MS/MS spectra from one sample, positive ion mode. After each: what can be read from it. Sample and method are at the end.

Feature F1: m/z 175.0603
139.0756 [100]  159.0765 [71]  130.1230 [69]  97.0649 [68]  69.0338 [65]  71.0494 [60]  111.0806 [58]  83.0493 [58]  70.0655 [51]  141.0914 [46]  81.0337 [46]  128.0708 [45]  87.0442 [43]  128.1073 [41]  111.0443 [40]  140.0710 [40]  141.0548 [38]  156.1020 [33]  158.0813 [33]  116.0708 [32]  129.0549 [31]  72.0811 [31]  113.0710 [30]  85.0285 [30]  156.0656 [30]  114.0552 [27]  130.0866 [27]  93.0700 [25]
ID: Losses from the precursor: CH2O2 to 129.0549, CH2O2 + H2O to 111.0443. Small ions: 141.0548 C7H9O3+, 140.0710 C7H10NO2+, 129.0549 C6H9O3+, 114.0552 C5H8NO2+, 111.0443 C6H7O2+, 97.0649 C6H9O+, 87.0442 C4H7O2+, 85.0285 C4H5O2+, 83.0493 C5H7O+, 81.0337 C5H5O+, 71.0494 C4H7O+, 70.0655 C4H8N+, 69.0338 C4H5O+. Often a marker: 70.0655 (proline immonium); isomers are possible. Eluted at 0.4 min.

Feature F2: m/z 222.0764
222.0762 [100](C11H12NO4+ (precursor))  176.0708 [81](C10H10NO2+ loss of CH2O2)  178.1229 [60]  58.0656 [56](C3H8N+)  119.0494 [54](C8H7O+)  125.0964 [45]  108.0445 [35](C6H6NO+)  87.0442 [28](C4H7O2+)  107.0857 [24](C8H11+)  91.0543 [20](C7H7+)  165.0546 [19](C9H9O3+ loss of C2H3NO)  178.0868 [17](C10H12NO2+ loss of CO2)  204.1022 [17]  205.0970 [16]  206.0815 [15]  163.0392 [15](C9H7O3+ loss of C2H5NO)  135.0444 [15](C8H7O2+ loss of C3H5NO2)  141.9589 [14]  178.0500 [14](C9H8NO3+ loss of C2H4O)  206.0451 [13](C10H8NO4+ loss of CH4)  107.0493 [13](C7H7O+)  113.9639 [12]  203.0819 [12]  200.9730 [11]  93.0699 [11](C7H9+)  83.0494 [11](C5H7O+)  177.0743 [10]  116.0709 [9]
ID: Ion C11H12NO4+, likely [M+H]+ of C11H11NO4; structure open. (p = 0.84). Eluted at 0.5 min.

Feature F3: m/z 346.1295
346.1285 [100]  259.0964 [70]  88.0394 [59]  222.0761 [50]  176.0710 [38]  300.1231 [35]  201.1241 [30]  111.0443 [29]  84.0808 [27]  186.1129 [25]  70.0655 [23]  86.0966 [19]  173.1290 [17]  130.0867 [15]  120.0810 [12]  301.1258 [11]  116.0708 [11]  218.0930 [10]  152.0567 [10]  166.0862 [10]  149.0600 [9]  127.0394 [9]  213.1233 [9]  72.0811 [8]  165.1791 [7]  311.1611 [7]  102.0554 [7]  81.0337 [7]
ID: Losses from the precursor: CH2O2 to 300.1231. Formula candidates: C18H20NO6+ (80% of fragment height). The first would be C18H19NO6 as [M+H]+. Under C18H20NO6+: fragments: 300.1231 C17H18NO4+, 259.0964 C15H15O4+, 222.0761 C11H12NO4+, 176.0710 C10H10NO2+, 166.0862 C9H12NO2+, 149.0600 C9H9O2+, 130.0867 C6H12NO2+, 127.0394 C6H7O3+, 120.0810 C8H10N+, 116.0708 C5H10NO2+, 111.0443 C6H7O2+, 102.0554 C4H8NO2+, 88.0394 C3H6NO2+, 86.0966 C5H12N+, 84.0808 C5H10N+, 81.0337 C5H5O+, 72.0811 C4H10N+, 70.0655 C4H8N+. Eluted at 0.5 min.

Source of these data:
Organism: Homo sapiens
Acquired on: Q Exactive
Study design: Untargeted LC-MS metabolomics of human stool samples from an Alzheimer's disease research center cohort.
Run details: material: stool
Dataset: U19 Stanford ADRC Samples
